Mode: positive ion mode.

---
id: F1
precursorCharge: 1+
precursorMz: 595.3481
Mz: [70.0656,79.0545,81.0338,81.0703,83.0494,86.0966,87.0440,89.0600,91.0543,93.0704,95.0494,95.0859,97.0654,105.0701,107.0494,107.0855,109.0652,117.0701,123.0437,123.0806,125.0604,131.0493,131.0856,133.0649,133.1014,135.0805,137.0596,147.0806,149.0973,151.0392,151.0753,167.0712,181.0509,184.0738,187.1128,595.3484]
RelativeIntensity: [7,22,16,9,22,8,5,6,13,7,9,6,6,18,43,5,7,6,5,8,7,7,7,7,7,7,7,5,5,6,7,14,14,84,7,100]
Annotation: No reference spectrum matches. Tentative formulas, best first: C32H51O10+ (score 0.77, explains 91%). If C32H51O10+: peaks explained: 187.1128 C13H15O+, 167.0712 C9H11O3+, 151.0753 C9H11O2+, 151.0392 C8H7O3+, 149.0973 C10H13O+, 147.0806 C10H11O+, 137.0596 C8H9O2+, 135.0805 C9H11O+, 133.0649 C9H9O+, 131.0856 C10H11+, 131.0493 C9H7O+, 125.0604 C7H9O2+, 123.0806 C8H11O+, 123.0437 C7H7O2+, 117.0701 C9H9+, 109.0652 C7H9O+, 107.0855 C8H11+, 107.0494 C7H7O+, 105.0701 C8H9+, 97.0654 C6H9O+, 95.0859 C7H11+, 95.0494 C6H7O+, 93.0704 C7H9+, 91.0543 C7H7+, 89.0600 C4H9O2+, 87.0440 C4H7O2+, 83.0494 C5H7O+, 81.0703 C6H9+, 81.0338 C5H5O+, 79.0545 C6H7+. Elutes at 3.8 min.

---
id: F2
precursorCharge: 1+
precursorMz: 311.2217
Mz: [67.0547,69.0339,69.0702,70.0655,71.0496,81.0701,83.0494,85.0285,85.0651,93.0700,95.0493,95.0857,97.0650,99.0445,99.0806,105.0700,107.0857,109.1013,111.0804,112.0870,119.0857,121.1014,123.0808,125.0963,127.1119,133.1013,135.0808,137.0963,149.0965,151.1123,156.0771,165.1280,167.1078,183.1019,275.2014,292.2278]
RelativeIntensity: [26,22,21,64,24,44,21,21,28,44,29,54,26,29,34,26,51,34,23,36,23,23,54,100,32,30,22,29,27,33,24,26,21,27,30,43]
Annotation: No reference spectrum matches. No formula scored well. Neutral losses: 2 H2O to 275.2014. By mass alone: 165.1280 C11H17O+, 151.1123 C10H15O+, 149.0965 C10H13O+, 137.0963 C9H13O+, 135.0808 C9H11O+, 127.1119 C8H15O+, 123.0808 C8H11O+, 119.0857 C9H11+, 112.0870 C5H10N3+, 111.0804 C7H11O+, 109.1013 C8H13+, 107.0857 C8H11+, 105.0700 C8H9+, 99.0806 C6H11O+, 99.0445 C5H7O2+, 97.0650 C6H9O+, 95.0857 C7H11+, 95.0493 C6H7O+, 93.0700 C7H9+, 85.0651 C5H9O+, 85.0285 C4H5O2+, 83.0494 C5H7O+, 81.0701 C6H9+, 71.0496 C4H7O+, 70.0655 C4H8N+, 69.0702 C5H9+, 69.0339 C4H5O+, 67.0547 C5H7+. Elutes at 3.8 min.

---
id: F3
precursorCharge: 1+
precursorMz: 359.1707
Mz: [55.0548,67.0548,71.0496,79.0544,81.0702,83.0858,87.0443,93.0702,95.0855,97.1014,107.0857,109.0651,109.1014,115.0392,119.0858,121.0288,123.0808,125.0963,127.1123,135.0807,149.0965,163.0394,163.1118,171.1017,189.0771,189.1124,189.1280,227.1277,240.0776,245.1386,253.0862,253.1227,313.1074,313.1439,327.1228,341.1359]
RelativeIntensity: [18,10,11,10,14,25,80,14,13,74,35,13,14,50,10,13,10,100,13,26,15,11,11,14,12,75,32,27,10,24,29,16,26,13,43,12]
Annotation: Best ion formula, uncertain: C17H27O8+. Elutes at 3.8 min.
Peak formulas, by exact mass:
- m/z 55.0548 C4H7+
- m/z 67.0548 C5H7+
- m/z 71.0496 C4H7O+
- m/z 79.0544 C6H7+
- m/z 81.0702 C6H9+
- m/z 83.0858 C6H11+
- m/z 87.0443 C4H7O2+
- m/z 93.0702 C7H9+
- m/z 95.0855 C7H11+
- m/z 97.1014 C7H13+
- m/z 107.0857 C8H11+
- m/z 109.0651 C7H9O+
- m/z 109.1014 C8H13+
- m/z 115.0392 C5H7O3+
- m/z 119.0858 C9H11+
- m/z 121.0288 C7H5O2+
- m/z 123.0808 C8H11O+
- m/z 127.1123 C8H15O+
- m/z 135.0807 C9H11O+
- m/z 149.0965 C10H13O+
- m/z 163.0394 C9H7O3+
- m/z 163.1118 C11H15O+
- m/z 171.1017 C9H15O3+
- m/z 189.1124 C9H17O4+
- m/z 189.1280 C13H17O+
- m/z 227.1277 C12H19O4+
- m/z 240.0776 C15H12O3+•
- m/z 245.1386 C12H21O5+

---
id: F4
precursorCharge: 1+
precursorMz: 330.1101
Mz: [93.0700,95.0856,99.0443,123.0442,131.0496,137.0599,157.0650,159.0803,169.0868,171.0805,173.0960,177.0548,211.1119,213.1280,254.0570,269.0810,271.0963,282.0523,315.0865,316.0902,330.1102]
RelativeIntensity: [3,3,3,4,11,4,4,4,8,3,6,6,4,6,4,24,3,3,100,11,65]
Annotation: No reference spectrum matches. Tentative formulas, best first: C14H21NO6P+ (score 0.54, explains 94%). If C14H21NO6P+: fragment formulas: 254.0570 C11H13NO4P+, 177.0548 C10H9O3+, 173.0960 C12H13O+, 169.0868 C9H13O3+, 159.0803 C11H11O+, 137.0599 C8H9O2+, 131.0496 C9H7O+, 123.0442 C7H7O2+. Elutes at 3.8 min.

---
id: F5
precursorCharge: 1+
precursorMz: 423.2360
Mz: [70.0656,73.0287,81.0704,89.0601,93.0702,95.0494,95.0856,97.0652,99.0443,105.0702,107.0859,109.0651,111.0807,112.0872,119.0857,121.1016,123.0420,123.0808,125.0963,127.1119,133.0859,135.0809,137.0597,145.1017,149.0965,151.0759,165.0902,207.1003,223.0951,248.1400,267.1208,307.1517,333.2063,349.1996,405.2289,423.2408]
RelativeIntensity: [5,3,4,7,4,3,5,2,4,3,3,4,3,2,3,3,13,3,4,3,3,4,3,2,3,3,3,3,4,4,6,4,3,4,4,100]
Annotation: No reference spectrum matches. Tentative formulas, best first: C19H31N6O5+ (score 0.15, explains 95%). By mass alone: 151.0759 C9H11O2+, 149.0965 C10H13O+, 145.1017 C11H13+, 135.0809 C9H11O+, 127.1119 C8H15O+, 123.0808 C8H11O+, 119.0857 C9H11+, 112.0872 C5H10N3+, 111.0807 C7H11O+, 109.0651 C7H9O+, 107.0859 C8H11+, 105.0702 C8H9+, 99.0443 C5H7O2+, 97.0652 C6H9O+, 95.0856 C7H11+, 95.0494 C6H7O+, 93.0702 C7H9+, 89.0601 C4H9O2+, 81.0704 C6H9+, 73.0287 C3H5O2+, 70.0656 C4H8N+. Elutes at 3.8 min.

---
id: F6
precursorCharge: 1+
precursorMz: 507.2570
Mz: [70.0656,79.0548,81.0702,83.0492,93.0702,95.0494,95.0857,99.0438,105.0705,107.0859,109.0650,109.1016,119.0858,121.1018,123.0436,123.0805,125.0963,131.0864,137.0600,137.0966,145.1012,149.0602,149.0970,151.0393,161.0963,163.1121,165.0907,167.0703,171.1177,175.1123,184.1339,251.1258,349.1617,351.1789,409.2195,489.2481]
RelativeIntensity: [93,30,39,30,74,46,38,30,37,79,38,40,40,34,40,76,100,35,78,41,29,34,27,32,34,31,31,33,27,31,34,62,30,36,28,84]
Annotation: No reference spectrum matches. No formula scored well. Neutral losses: H2O to 489.2481. By mass alone: 171.1177 C13H15+, 163.1121 C11H15O+, 149.0970 C10H13O+, 145.1012 C11H13+, 137.0966 C9H13O+, 131.0864 C10H11+, 123.0805 C8H11O+, 119.0858 C9H11+, 109.1016 C8H13+, 109.0650 C7H9O+, 107.0859 C8H11+, 105.0705 C8H9+, 95.0857 C7H11+, 95.0494 C6H7O+, 93.0702 C7H9+, 83.0492 C5H7O+, 81.0702 C6H9+, 79.0548 C6H7+, 70.0656 C4H8N+. Elutes at 3.7 min.

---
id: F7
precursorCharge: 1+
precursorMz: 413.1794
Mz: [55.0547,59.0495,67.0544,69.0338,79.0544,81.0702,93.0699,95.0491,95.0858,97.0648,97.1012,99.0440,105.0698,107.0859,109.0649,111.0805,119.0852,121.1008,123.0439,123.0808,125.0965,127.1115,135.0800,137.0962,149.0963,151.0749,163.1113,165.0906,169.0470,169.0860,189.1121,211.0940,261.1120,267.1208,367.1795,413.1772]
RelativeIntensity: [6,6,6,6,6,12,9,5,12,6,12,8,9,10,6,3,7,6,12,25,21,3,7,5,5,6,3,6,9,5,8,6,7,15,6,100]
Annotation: C18H30NaO9+; most likely C18H30O9 as [M+Na]+. No structure assigned. This scan alone may not settle the call. (p = 0.74). Elutes at 3.8 min.
Peak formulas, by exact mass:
- m/z 55.0547 C4H7+
- m/z 59.0495 C3H7O+
- m/z 67.0544 C5H7+
- m/z 69.0338 C4H5O+
- m/z 79.0544 C6H7+
- m/z 81.0702 C6H9+
- m/z 93.0699 C7H9+
- m/z 95.0491 C6H7O+
- m/z 95.0858 C7H11+
- m/z 97.0648 C6H9O+
- m/z 97.1012 C7H13+
- m/z 99.0440 C5H7O2+
- m/z 105.0698 C8H9+
- m/z 107.0859 C8H11+
- m/z 109.0649 C7H9O+
- m/z 111.0805 C7H11O+
- m/z 119.0852 C9H11+
- m/z 123.0439 C7H7O2+
- m/z 123.0808 C8H11O+
- m/z 127.1115 C8H15O+
- m/z 135.0800 C9H11O+
- m/z 137.0962 C9H13O+
- m/z 149.0963 C10H13O+
- m/z 151.0749 C9H11O2+
- m/z 163.1113 C11H15O+
- m/z 165.0906 C10H13O2+
- m/z 169.0470 C6H10NaO4+
- m/z 169.0860 C9H13O3+
- m/z 189.1121 C9H17O4+
- m/z 211.0940 C9H16NaO4+
- m/z 261.1120 C15H17O4+
- m/z 267.1208 C12H20NaO5+
- m/z 413.1772 C18H30NaO9+ (precursor)

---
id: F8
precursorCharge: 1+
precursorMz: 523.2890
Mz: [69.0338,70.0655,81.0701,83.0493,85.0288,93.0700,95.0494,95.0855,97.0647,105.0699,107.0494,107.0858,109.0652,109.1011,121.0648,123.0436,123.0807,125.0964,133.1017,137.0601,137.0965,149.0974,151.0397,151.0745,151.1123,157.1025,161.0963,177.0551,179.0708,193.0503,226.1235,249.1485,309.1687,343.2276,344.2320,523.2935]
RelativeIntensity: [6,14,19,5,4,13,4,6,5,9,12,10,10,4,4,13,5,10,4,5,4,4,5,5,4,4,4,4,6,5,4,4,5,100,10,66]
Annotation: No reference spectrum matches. No formula scored well. Neutral losses: C6H12O6 to 343.2276. By mass alone: 123.0807 C8H11O+, 109.0652 C7H9O+, 107.0858 C8H11+, 107.0494 C7H7O+, 105.0699 C8H9+, 95.0855 C7H11+, 93.0700 C7H9+, 81.0701 C6H9+, 70.0655 C4H8N+, 69.0338 C4H5O+. Elutes at 3.8 min.

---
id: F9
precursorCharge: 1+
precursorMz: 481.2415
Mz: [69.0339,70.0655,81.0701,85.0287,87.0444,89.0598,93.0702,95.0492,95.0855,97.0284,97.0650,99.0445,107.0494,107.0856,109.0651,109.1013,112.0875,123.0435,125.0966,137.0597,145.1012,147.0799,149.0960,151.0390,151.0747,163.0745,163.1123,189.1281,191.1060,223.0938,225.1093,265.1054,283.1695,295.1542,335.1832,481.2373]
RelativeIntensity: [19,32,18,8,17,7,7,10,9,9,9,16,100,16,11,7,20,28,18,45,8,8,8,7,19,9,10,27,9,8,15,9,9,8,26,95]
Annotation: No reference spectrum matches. No formula scored well. Neutral losses: C6H10O4 to 335.1832. By mass alone: 163.1123 C11H15O+, 145.1012 C11H13+, 109.1013 C8H13+, 109.0651 C7H9O+, 107.0856 C8H11+, 107.0494 C7H7O+, 99.0445 C5H7O2+, 97.0650 C6H9O+, 97.0284 C5H5O2+, 95.0855 C7H11+, 95.0492 C6H7O+, 93.0702 C7H9+, 89.0598 C4H9O2+, 87.0444 C4H7O2+, 85.0287 C4H5O2+, 81.0701 C6H9+, 70.0655 C4H8N+, 69.0339 C4H5O+. Elutes at 3.8 min.

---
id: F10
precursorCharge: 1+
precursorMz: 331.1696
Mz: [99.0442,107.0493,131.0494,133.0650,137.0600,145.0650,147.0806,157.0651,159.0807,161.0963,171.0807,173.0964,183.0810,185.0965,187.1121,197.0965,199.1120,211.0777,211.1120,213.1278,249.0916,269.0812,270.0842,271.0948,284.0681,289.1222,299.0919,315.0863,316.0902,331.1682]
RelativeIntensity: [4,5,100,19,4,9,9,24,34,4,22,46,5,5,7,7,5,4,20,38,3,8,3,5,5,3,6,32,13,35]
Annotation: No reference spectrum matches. Tentative formulas, best first: C23H23O2+ (score 0.63, explains 79%). If C23H23O2+: fragments: 213.1278 C15H17O+, 211.1120 C15H15O+, 199.1120 C14H15O+, 197.0965 C14H13O+, 187.1121 C13H15O+, 185.0965 C13H13O+, 183.0810 C13H11O+, 173.0964 C12H13O+, 171.0807 C12H11O+, 161.0963 C11H13O+, 159.0807 C11H11O+, 157.0651 C11H9O+, 147.0806 C10H11O+, 145.0650 C10H9O+, 137.0600 C8H9O2+, 133.0650 C9H9O+, 131.0494 C9H7O+, 107.0493 C7H7O+. Elutes at 3.8 min.

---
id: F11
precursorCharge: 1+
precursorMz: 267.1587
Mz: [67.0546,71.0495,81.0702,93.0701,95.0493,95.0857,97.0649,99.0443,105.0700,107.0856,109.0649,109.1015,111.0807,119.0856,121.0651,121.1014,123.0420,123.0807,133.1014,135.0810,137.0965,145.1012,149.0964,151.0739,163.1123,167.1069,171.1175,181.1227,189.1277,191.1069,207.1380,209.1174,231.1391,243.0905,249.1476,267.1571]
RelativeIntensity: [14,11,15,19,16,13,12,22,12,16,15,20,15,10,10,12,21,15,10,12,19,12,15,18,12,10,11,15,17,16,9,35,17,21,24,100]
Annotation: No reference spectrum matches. No formula scored well. Neutral losses: H2O to 249.1476, C2H4O2 to 207.1380. By mass alone: 163.1123 C11H15O+, 149.0964 C10H13O+, 145.1012 C11H13+, 137.0965 C9H13O+, 135.0810 C9H11O+, 123.0807 C8H11O+, 121.0651 C8H9O+, 119.0856 C9H11+, 111.0807 C7H11O+, 109.1015 C8H13+, 109.0649 C7H9O+, 107.0856 C8H11+, 105.0700 C8H9+, 99.0443 C5H7O2+, 97.0649 C6H9O+, 95.0857 C7H11+, 95.0493 C6H7O+, 93.0701 C7H9+, 81.0702 C6H9+, 71.0495 C4H7O+, 67.0546 C5H7+. Elutes at 3.7 min.

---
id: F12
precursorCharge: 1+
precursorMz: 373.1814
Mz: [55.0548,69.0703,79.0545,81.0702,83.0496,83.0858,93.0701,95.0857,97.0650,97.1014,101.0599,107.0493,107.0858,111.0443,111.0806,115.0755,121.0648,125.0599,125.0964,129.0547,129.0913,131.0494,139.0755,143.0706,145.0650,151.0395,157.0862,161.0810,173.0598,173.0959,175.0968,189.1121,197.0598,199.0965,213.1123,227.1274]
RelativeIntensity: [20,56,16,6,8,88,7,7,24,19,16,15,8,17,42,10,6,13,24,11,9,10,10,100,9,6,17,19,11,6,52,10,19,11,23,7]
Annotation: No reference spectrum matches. No formula scored well. By mass alone: 157.0862 C8H13O3+, 143.0706 C7H11O3+, 129.0913 C7H13O2+, 129.0547 C6H9O3+, 125.0599 C7H9O2+, 115.0755 C6H11O2+, 111.0806 C7H11O+, 111.0443 C6H7O2+, 107.0858 C8H11+, 107.0493 C7H7O+, 101.0599 C5H9O2+, 97.1014 C7H13+, 97.0650 C6H9O+, 95.0857 C7H11+, 93.0701 C7H9+, 83.0858 C6H11+, 83.0496 C5H7O+, 81.0702 C6H9+, 79.0545 C6H7+, 69.0703 C5H9+, 55.0548 C4H7+. Elutes at 3.8 min.

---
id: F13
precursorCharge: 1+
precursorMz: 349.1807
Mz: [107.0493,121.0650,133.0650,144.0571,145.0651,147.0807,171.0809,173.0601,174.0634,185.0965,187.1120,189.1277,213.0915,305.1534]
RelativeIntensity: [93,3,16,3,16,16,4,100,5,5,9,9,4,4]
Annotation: Best ion formula, uncertain: C23H25O3+. (p = 0.58). Elutes at 3.8 min.
Peak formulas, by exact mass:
- m/z 107.0493 C7H7O+
- m/z 133.0650 C9H9O+
- m/z 145.0651 C10H9O+
- m/z 147.0807 C10H11O+
- m/z 173.0601 C11H9O2+
- m/z 185.0965 C13H13O+
- m/z 187.1120 C13H15O+
- m/z 189.1277 C13H17O+
- m/z 305.1534 C21H21O2+ (C2H4O lost)

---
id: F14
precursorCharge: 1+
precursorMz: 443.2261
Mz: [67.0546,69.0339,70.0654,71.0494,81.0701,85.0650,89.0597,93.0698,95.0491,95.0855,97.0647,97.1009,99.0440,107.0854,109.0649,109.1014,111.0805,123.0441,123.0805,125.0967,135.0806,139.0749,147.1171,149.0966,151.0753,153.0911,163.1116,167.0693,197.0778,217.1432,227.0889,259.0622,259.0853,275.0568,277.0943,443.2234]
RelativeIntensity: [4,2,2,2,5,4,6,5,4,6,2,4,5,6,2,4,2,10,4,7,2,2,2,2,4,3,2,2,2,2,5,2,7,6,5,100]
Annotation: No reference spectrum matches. No formula scored well. By mass alone: 149.0966 C10H13O+, 147.1171 C11H15+, 135.0806 C9H11O+, 123.0805 C8H11O+, 123.0441 C7H7O2+, 111.0805 C7H11O+, 109.1014 C8H13+, 109.0649 C7H9O+, 107.0854 C8H11+, 97.1009 C7H13+, 95.0855 C7H11+, 95.0491 C6H7O+, 93.0698 C7H9+, 89.0597 C4H9O2+, 85.0650 C5H9O+, 81.0701 C6H9+, 71.0494 C4H7O+, 70.0654 C4H8N+, 69.0339 C4H5O+, 67.0546 C5H7+. Elutes at 3.7 min.

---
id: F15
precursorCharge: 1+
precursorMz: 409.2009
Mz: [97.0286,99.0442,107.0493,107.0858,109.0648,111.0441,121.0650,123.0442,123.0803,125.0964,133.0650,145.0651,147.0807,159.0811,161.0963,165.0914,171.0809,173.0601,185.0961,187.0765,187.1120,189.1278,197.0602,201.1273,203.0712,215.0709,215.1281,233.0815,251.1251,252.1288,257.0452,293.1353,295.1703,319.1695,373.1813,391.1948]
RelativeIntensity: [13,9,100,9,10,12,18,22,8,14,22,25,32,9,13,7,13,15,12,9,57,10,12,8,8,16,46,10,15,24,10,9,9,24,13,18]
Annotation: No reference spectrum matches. Tentative formulas, best first: C25H29O5+ (score 0.72, explains 86%). If C25H29O5+: main product ions: 373.1813 C25H25O3+, 319.1695 C22H23O2+, 295.1703 C20H23O2+, 257.0452 C14H9O5+, 233.0815 C13H13O4+, 215.1281 C11H19O4+, 215.0709 C13H11O3+, 203.0712 C12H11O3+, 201.1273 C14H17O+, 197.0602 C13H9O2+, 189.1278 C13H17O+, 187.1120 C13H15O+, 187.0765 C12H11O2+, 185.0961 C13H13O+, 173.0601 C11H9O2+, 171.0809 C12H11O+, 165.0914 C10H13O2+, 161.0963 C11H13O+, 159.0811 C11H11O+, 147.0807 C10H11O+, 145.0651 C10H9O+, 133.0650 C9H9O+, 123.0803 C8H11O+, 123.0442 C7H7O2+, 121.0650 C8H9O+, 111.0441 C6H7O2+, 109.0648 C7H9O+, 107.0858 C8H11+, 107.0493 C7H7O+, 99.0442 C5H7O2+, 97.0286 C5H5O2+. Neutral losses: 2 H2O to 373.1813. Elutes at 3.8 min.

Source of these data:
Acquired on: Q Exactive
Run type: blank
Method: C18 RP-UHPLC Q Exactive positive
Project: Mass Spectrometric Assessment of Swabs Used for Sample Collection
